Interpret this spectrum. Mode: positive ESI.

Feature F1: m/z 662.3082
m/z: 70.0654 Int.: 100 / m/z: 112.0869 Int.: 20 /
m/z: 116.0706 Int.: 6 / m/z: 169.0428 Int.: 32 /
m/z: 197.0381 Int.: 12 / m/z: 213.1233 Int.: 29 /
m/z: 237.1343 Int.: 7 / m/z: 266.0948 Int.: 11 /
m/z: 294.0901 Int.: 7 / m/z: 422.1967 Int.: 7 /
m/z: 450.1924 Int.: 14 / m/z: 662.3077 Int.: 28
Small ions: 116.0706 C5H10NO2+, 112.0869 C5H10N3+, 70.0654 C4H8N+. Often a marker: 70.0654 (proline immonium); isomers are possible. No confident formula. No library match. Observed at 163 s.

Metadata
Organism or sample type: Homo sapiens
MS platform: Q Exactive
Preparation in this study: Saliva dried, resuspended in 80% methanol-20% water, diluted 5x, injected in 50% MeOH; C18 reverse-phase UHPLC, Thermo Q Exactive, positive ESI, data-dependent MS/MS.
This injection: time: 19:00 h; material: saliva; extract: 80% methanol
Title: SEED - Saliva Dataset
